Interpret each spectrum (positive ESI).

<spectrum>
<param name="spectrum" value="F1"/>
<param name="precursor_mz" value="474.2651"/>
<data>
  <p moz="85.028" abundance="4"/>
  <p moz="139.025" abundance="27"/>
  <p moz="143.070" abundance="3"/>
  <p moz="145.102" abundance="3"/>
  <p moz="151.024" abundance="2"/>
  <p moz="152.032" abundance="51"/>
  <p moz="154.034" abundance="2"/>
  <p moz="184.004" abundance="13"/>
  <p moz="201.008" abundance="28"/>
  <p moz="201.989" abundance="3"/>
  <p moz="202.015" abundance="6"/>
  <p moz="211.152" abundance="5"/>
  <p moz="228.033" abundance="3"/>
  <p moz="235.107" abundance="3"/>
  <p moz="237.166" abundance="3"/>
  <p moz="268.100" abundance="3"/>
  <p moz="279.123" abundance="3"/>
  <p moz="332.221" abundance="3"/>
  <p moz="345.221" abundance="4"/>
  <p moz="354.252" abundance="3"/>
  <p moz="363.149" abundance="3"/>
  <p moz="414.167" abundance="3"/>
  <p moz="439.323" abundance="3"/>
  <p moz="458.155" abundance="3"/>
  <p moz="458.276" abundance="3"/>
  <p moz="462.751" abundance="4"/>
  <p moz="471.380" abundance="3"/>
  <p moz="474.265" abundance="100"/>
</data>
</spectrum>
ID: Ion C25H41NNaO4S+, likely [M+Na]+ of C25H41NO4S; structure open. Confidence 0.81. Elutes at 487 s.
Possible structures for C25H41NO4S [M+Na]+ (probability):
0.48 CC(=O)NC(CS(=O)CC=C(C)CCC=C(C)CCC=C(C)CCC=C(C)C)C(=O)O
0.52 other
Fragment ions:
474.265 = C25H41NNaO4S+ precursor
332.221 = C20H30NO3+
268.100 = C13H18NO3S+
237.166 = C15H25S+
228.033 = C9H10NO4S+
211.152 = C13H23S+
202.015 = C5H9NNaO4S+
201.008 = C7H7NO4S+•
184.004 = C5H7NNaO3S+
152.032 = C5H7NNaO3+
145.102 = C11H13+
143.070 = C7H11O3+
85.028 = C4H5O2+

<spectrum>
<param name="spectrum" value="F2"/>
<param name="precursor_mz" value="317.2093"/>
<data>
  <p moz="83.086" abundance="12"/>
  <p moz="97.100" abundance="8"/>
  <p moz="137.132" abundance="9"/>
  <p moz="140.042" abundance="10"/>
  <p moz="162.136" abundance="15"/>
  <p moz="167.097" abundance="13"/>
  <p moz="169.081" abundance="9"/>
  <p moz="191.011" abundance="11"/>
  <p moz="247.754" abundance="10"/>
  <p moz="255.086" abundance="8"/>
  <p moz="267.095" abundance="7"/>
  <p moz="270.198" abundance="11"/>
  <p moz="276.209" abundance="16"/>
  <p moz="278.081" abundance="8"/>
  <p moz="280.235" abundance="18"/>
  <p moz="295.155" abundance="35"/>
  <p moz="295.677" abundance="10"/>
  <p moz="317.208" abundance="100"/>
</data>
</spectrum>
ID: Best ion formula, uncertain: C18H30NaO3+. This ion alone may not settle the call. Elutes at 487 s.

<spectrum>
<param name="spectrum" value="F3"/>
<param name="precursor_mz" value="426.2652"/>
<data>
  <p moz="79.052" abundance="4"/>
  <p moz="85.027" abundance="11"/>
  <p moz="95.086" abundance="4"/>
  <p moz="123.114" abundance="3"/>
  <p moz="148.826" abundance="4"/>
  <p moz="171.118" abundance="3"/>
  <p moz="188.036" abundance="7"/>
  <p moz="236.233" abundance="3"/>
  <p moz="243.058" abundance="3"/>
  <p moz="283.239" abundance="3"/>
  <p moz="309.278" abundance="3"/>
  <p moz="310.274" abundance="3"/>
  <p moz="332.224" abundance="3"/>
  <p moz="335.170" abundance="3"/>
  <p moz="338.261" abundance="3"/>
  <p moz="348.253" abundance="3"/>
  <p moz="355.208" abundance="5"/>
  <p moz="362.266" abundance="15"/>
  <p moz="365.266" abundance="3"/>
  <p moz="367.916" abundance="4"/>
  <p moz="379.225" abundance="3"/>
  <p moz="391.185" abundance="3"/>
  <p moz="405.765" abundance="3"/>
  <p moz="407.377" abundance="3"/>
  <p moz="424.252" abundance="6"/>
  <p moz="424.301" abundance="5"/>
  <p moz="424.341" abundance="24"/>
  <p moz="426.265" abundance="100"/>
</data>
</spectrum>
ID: Best ion formula, uncertain: C21H41NNaO4S+. This ion alone may not settle the call. Elutes at 488 s.

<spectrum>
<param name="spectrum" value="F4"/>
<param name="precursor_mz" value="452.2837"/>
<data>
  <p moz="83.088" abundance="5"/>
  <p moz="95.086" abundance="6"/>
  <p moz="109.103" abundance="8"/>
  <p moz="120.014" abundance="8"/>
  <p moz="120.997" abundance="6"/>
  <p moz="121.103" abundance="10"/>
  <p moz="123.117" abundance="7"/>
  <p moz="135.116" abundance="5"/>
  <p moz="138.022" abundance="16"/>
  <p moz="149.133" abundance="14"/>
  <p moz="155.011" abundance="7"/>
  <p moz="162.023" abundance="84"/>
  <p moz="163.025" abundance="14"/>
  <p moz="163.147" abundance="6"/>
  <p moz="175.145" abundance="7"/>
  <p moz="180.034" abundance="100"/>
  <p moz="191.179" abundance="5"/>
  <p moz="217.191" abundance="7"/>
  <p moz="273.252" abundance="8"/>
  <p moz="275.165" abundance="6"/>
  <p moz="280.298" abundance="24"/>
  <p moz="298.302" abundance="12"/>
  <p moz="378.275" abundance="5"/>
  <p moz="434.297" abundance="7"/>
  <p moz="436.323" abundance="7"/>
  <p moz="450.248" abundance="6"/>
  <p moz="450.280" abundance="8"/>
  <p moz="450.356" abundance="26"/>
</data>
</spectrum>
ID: Best ion formula, uncertain: C25H42NO4S+. This scan alone may not settle the call. Elutes at 488 s.

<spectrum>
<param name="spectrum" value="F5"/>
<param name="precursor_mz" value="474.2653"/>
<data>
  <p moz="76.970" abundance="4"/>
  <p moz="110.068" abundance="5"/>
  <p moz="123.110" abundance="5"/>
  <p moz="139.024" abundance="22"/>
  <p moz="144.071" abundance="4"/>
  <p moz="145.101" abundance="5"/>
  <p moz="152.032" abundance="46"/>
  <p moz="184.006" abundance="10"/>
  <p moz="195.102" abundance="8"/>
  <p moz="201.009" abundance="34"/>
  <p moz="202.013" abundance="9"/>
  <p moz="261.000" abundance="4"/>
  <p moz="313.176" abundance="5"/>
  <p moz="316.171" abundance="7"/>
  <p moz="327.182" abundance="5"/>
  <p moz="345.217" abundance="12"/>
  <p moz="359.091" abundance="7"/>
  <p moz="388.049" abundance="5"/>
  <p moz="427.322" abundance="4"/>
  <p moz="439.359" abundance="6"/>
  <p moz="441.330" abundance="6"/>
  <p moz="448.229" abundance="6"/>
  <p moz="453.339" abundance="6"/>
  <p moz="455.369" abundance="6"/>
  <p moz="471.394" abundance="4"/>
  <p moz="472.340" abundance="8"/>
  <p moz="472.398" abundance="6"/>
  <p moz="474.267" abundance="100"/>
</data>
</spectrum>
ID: Ion C25H41NNaO4S+, likely [M+Na]+ of C25H41NO4S; structure open. Class: Prenol lipids. This scan alone may not settle the call. Confidence 0.81. Elutes at 488 s.
Possible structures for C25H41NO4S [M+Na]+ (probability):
0.39 CC(=O)NC(CS(=O)CC=C(C)CCC=C(C)CCC=C(C)CCC=C(C)C)C(=O)O
0.61 other
Fragment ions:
474.267 = C25H41NNaO4S+ precursor
316.171 = C17H27NNaOS+
201.009 = C7H7NO4S+•
195.102 = C11H15O3+
184.006 = C7H6NO3S+
152.032 = C5H7NNaO3+
145.101 = C11H13+
76.970 = CHO2S+

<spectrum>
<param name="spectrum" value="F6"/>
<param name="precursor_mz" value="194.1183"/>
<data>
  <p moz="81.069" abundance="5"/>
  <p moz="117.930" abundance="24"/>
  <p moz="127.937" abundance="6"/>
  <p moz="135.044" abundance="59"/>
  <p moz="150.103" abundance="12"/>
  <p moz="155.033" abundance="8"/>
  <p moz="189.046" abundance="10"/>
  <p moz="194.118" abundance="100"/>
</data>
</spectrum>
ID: Best ion formula, uncertain: C11H16NO2+. This scan alone may not settle the call. Confidence 0.85. Elutes at 489 s.
Fragment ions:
194.118 = C11H16NO2+ precursor
150.103 = C10H14O+•
135.044 = C8H7O2+
81.069 = C6H9+

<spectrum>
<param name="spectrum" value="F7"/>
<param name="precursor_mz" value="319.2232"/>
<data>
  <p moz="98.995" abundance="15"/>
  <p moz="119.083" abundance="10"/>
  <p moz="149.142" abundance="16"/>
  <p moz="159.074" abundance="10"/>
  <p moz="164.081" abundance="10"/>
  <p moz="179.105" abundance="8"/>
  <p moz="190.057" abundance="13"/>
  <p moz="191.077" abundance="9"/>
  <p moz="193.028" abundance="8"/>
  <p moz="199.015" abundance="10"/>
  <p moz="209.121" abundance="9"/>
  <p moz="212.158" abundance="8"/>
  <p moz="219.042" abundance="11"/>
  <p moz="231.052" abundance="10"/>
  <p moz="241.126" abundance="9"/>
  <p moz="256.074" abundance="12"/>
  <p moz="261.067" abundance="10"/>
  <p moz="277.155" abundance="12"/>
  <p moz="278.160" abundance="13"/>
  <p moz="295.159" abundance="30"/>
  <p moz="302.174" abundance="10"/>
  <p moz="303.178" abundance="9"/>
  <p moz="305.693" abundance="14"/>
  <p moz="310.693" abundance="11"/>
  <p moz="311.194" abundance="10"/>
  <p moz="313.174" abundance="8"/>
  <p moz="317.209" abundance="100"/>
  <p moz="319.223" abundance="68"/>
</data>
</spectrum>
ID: Best ion formula, uncertain: C18H32NaO3+. This ion alone may not settle the call. Some main peaks are unassigned, so the spectrum may be mixed. Elutes at 489 s.

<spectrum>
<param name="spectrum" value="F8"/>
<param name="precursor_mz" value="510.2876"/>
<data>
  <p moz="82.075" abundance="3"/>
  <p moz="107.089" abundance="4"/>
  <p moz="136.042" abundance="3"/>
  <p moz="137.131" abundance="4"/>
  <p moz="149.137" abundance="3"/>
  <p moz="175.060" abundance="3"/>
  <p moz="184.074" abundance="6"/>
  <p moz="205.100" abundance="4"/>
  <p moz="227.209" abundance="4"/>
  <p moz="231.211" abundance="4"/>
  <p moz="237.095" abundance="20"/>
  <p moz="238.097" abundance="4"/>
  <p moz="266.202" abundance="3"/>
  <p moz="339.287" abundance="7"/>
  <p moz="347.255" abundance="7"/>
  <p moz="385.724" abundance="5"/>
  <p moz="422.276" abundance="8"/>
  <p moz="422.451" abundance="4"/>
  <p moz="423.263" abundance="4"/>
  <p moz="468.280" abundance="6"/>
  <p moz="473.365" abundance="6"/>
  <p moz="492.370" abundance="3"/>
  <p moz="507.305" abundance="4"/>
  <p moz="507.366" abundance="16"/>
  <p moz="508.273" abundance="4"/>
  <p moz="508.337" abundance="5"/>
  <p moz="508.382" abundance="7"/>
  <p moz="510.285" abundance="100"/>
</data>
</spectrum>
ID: Best ion formula, uncertain: C25H45NNaO6S+. This ion alone may not settle the call. Elutes at 490 s.

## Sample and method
Source: Mus musculus
Acquired on: maXis
Run details: time: 6 months; health: NASH, obesity, ABX; antibiotics: ampicillin, vancomycin, neomycin, metronidazole; extract: ethanol-water (9:1); method: reverse phase C18, ESI positive, maXis Impact HD; strain: C57Bl/6; material: feces; treatment: high-fat diet
Title: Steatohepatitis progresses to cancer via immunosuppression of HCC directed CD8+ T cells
